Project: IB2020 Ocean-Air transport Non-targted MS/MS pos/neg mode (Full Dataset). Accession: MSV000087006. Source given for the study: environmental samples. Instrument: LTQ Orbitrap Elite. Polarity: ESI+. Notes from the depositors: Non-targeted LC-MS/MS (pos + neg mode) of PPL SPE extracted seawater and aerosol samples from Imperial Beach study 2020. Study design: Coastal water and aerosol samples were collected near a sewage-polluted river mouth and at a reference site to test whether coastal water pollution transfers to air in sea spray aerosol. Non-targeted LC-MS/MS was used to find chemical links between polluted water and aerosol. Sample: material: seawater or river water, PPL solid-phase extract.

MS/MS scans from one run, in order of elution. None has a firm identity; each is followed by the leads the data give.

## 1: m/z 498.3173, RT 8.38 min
104.1062 41 C5H14NO+
117.0536 10 C5H9O3+
139.1114 4
173.9173 3
174.1135 3
184.0722 100 C5H15NO4P+
198.9230 3
227.1737 20
264.8705 3
340.2574 10
342.7457 3
395.2985 3
400.2552 5
466.1783 5
Tentatively the lipid LPC 15:0;O (C23H48NO8P, [M+H]+).

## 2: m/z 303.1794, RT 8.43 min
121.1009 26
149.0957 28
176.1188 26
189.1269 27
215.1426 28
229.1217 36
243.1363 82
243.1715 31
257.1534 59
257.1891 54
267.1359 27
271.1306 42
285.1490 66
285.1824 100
Ion formula C15H27O6+; adduct and structure open. This scan alone may not settle the call.

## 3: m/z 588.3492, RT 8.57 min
66.8989 1
70.0760 1
89.8751 1
122.1250 1
184.0722 2 C10H11NNaO+
230.2431 1
278.1347 12 C13H21NNaO4+
309.6713 1
311.3143 1
333.2029 5 C20H29O4+
334.2388 2
459.4715 1
530.3053 28 C28H45NNaO7+
588.3473 100 precursor
Tentative composition C31H51NNaO8+.

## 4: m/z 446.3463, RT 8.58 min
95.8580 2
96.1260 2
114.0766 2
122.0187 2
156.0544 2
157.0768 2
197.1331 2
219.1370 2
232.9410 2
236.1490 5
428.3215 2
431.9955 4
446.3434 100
Tentative composition C24H48NO6+. This scan alone may not settle the call.

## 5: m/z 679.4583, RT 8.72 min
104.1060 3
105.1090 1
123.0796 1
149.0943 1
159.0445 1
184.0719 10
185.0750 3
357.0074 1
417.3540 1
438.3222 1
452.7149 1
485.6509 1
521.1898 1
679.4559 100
Fragments with one fitting formula: 123.0796 C8H11O+, 104.1060 C5H14NO+. Commonly read as 104.1060 (choline), though other structures fit.

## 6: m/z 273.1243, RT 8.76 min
71.0850 6 C5H11+
203.0459 100 C10H12KO2+
273.1243 25 precursor
Tentative composition C15H22KO2+. Another ion of the same compound would help confirm this.

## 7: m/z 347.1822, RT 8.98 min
109.1000 1 C8H13+
159.1153 1 C12H15+
199.1092 1
213.1625 2 C16H21+
219.1346 2 C12H20NaO2+
220.1431 1
227.1777 1 C17H23+
255.1738 3
301.1784 1
311.1601 1
315.1546 2 C17H24NaO4+
329.1722 1
329.2086 2
347.1816 100 precursor
Tentative composition C18H28NaO5+.

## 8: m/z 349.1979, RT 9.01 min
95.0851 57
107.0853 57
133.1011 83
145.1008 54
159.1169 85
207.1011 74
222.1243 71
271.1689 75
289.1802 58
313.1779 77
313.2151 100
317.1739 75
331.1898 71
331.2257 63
Tentative composition C18H30NaO5+. Another ion of the same compound would help confirm this.

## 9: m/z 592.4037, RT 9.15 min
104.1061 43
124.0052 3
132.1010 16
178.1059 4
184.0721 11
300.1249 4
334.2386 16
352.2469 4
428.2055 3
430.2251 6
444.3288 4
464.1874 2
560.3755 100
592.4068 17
Neutral losses: CH4O to 560.3755. Fragments with one fitting formula: 132.1010 C6H14NO2+, 104.1061 C5H14NO+. Commonly read as 104.1061 (choline), though other structures fit.

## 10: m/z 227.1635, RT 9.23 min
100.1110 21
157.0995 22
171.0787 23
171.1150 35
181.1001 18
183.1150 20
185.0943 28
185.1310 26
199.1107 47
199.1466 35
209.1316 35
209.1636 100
Ion formula C13H23O3+; adduct and structure open. This scan alone may not settle the call.

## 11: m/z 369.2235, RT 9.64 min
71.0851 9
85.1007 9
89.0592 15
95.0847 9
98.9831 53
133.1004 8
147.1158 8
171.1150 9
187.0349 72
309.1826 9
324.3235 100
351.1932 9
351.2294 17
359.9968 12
Fragments with one fitting formula: 171.1150 C13H15+, 147.1158 C11H15+, 133.1004 C10H13+, 95.0847 C7H11+, 89.0592 C4H9O2+, 85.1007 C6H13+, 71.0851 C5H11+.

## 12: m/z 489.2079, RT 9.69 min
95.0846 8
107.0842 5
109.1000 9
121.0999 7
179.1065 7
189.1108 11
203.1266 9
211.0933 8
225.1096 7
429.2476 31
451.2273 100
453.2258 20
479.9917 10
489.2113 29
Tentative composition C24H34NaO9+. This scan alone may not settle the call.

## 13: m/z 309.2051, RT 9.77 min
115.0381 36 C5H7O3+
165.0533 24 C9H9O3+
179.1055 31 C11H15O2+
193.1208 100 C12H17O2+
207.0998 20 C12H15O3+
221.1157 78 C13H17O3+
235.0948 22
249.1830 64 C16H25O2+
253.1050 42
253.1410 38 C14H21O4+
263.1610 37
277.1777 66 C17H25O3+
281.2097 37 C17H29O3+
291.1578 21
Likely formula C18H28O4 ([M+H]+, ion C18H29O4+).

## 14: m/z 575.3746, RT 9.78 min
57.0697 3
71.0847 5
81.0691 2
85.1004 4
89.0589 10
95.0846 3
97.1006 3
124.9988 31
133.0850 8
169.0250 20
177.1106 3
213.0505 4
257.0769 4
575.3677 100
Formula candidates: C28H56NaO10+ 0.21. Fragments with one fitting formula: 133.0850 C6H13O3+, 97.1006 C7H13+, 95.0846 C7H11+, 89.0589 C4H9O2+, 85.1004 C6H13+, 81.0691 C6H9+, 71.0847 C5H11+, 57.0697 C4H9+. Commonly read as 133.0850 (polyethylene glycol unit), 89.0589 (polyethylene glycol unit), though other structures fit.

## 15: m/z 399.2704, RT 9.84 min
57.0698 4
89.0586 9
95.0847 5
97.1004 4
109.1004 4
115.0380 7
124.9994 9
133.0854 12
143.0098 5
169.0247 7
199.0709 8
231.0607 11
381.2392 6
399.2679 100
Fragments with one fitting formula: 133.0854 C6H13O3+, 115.0380 C5H7O3+, 109.1004 C8H13+, 97.1004 C7H13+, 95.0847 C7H11+, 89.0586 C4H9O2+, 57.0698 C4H9+. Commonly read as 133.0854 (polyethylene glycol unit), 89.0586 (polyethylene glycol unit), though other structures fit.

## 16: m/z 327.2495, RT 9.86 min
89.0589 100
95.0150 24
95.0850 5 C7H11+
107.0696 5 C4H11O3+
118.0309 3
133.0850 85
177.1105 12
185.0956 9
239.1455 4
267.1719 6
295.1705 3
309.1841 4
309.2198 6
327.2491 100 precursor
Tentative composition C17H36NaO4+.

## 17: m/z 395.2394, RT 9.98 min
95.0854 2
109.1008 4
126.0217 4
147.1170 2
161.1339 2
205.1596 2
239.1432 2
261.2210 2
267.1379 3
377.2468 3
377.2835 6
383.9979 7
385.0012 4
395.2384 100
Tentative composition C20H36NaO6+. This scan alone may not settle the call.

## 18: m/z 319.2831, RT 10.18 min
57.0693 12 C4H9+
71.0849 21 C5H11+
81.0691 14 C6H9+
85.1004 21 C6H13+
89.0589 100
95.0846 26 C7H11+
107.0692 9 C4H11O3+
109.1004 21 C8H13+
121.0999 9 C9H13+
123.1163 16 C9H15+
133.0849 24
135.1158 9 C10H15+
151.0954 35 C6H15O4+
301.2864 21
[M+H]+ of C18H38O4; probably Triethylene Glycol Monododecyl Ether, CCCCCCCCCCCCOCCOCCOCCO or a near isomer. Class: Organooxygen compounds.
Candidates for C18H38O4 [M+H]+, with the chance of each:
Triethylene Glycol Monododecyl Ether, CCCCCCCCCCCCOCCOCCOCCO 73%
other 27%

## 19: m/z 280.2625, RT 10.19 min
81.0692 11 C6H9+
83.0849 10 C6H11+
95.0848 17 C7H11+
109.1005 18 C8H13+
123.1159 13 C9H15+
135.1159 11 C10H15+
142.1219 10 C8H16NO+
147.1158 9 C11H15+
149.1318 12 C11H17+
161.1316 10
165.1631 10 C12H21+
245.2251 71 C18H29+
263.2355 94 C18H31O+
280.2618 100 precursor
Probably FA 18:2 amide, C18H33NO, as [M+H]+.

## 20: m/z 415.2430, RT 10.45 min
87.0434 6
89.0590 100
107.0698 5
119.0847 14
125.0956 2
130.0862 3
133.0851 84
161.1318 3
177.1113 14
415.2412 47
Formula candidates: C20H35N2O7+ 0.43; C18H40O8P+ 0.12. Fragments with one fitting formula: 133.0851 C6H13O3+, 119.0847 C9H11+, 107.0698 C4H11O3+, 89.0590 C4H9O2+, 87.0434 C4H7O2+. Commonly read as 133.0851 (polyethylene glycol unit), 89.0590 (polyethylene glycol unit), though other structures fit.

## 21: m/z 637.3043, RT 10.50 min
147.1159 6 C11H15+
189.1625 2
239.0453 6 C11H12O4P+
295.1073 4 C15H20O4P+
337.0214 31 C11H15O8P2+
338.0251 2
393.0836 48 C15H23O8P2+
394.0867 4
469.1140 13 C21H27O8P2+
470.1169 2
525.1763 73 C25H35O8P2+
526.1800 12
581.2386 100 C29H43O8P2+
582.2422 21
Tentative composition C33H51O8P2+.
Candidates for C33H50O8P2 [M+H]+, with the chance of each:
CC(C)(C)c1ccc(OP2(=O)OCC3(CO2)COP(=O)(Oc2ccc(C(C)(C)C)cc2C(C)(C)C)OC3)c(C(C)(C)C)c1 47%
other 53%

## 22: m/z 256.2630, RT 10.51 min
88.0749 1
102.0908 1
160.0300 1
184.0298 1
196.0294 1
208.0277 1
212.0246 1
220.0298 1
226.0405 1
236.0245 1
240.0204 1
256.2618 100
Tentative composition C16H34NO+. This scan alone may not settle the call.

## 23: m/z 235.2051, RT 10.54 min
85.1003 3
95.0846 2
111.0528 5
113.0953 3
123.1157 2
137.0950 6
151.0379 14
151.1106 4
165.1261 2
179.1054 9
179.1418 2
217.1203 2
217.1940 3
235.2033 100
Ion formula C16H27O+; adduct and structure open.

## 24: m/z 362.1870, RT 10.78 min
250.0613 38 C13H13ClNO2+
306.1234 100 C17H21ClNO2+
362.1861 71 precursor
Tentative composition C21H29ClNO2+.

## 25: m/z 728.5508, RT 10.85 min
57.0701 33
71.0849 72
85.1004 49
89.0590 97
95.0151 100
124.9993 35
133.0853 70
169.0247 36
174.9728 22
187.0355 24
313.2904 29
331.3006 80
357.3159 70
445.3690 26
Fragments with one fitting formula: 133.0853 C6H13O3+, 89.0590 C4H9O2+, 85.1004 C6H13+, 71.0849 C5H11+, 57.0701 C4H9+. Commonly read as 133.0853 (polyethylene glycol unit), 89.0590 (polyethylene glycol unit), though other structures fit.

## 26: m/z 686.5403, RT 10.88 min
71.0849 13 C5H11+
73.0639 7 C4H9O+
85.1003 22 C6H13+
87.0432 11 C4H7O2+
89.0590 100 C4H9O2+
97.0998 10 C7H13+
117.0899 7 C6H13O2+
133.0851 80 C6H13O3+
177.1105 27 C8H17O4+
190.0665 7
227.1986 8 C14H27O2+
326.1847 7
660.9487 7
672.6409 7
[M+NH4]+ of C35H72O11; a weak lead is CCCCCCCCCCCCCCCOCCOCCOCCOCCOCCOCCOCCOCCOCCOCCO or something close to it. Class: Organooxygen compounds. This scan alone may not settle the call.
Candidates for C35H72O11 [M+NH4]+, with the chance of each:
CCCCCCCCCCCCCCCOCCOCCOCCOCCOCCOCCOCCOCCOCCOCCO 33%
other 67%

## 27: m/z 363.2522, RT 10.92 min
57.0694 28 C4H9+
71.0849 17 C5H11+
85.1004 17 C6H13+
89.0589 94
97.1006 5 C7H13+
99.1164 5 C7H15+
107.0694 8 C4H11O3+
130.0852 5
133.0850 55
149.0224 100 C8H5O3+
151.0954 10 C6H15O4+
177.1106 7
195.1214 22
331.2592 4
Likely formula C22H34O4 ([M+H]+, ion C22H35O4+). Class: Benzene and substituted derivatives.
Candidates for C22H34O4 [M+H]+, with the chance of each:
Diisoheptyl phthalate, CC(C)CCCCOC(=O)c1ccccc1C(=O)OCCCCC(C)C 20%
Diheptyl phthalate, CCCCCCCOC(=O)c1ccccc1C(=O)OCCCCCCC 20%
bis(2,4-dimethylpentan-3-yl) benzene-1,2-dicarboxylate, CC(C)C(OC(=O)c1ccccc1C(=O)OC(C(C)C)C(C)C)C(C)C 5%
other 55%

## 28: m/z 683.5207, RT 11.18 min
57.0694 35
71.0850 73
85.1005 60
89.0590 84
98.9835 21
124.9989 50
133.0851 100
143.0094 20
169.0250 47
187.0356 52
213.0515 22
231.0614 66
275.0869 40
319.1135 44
Formula candidates: C36H76O9P+ 0.28. Fragments with one fitting formula: 133.0851 C6H13O3+, 89.0590 C4H9O2+, 85.1005 C6H13+, 71.0850 C5H11+, 57.0694 C4H9+. Commonly read as 133.0851 (polyethylene glycol unit), 89.0590 (polyethylene glycol unit), though other structures fit.

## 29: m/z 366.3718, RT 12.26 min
83.0848 26 C6H11+
95.0848 19 C7H11+
97.1004 35 C7H13+
109.1004 19 C8H13+
111.1160 26 C8H15+
114.0905 17 C6H12NO+
121.1003 17 C9H13+
128.1061 16 C7H14NO+
135.1159 23 C10H15+
149.1315 22 C11H17+
163.1471 14 C12H19+
331.3340 51 C24H43+
349.3444 55 C24H45O+
366.3708 100 precursor
Tentatively the lipid FA 24:1 amide (C24H47NO, [M+H]+).
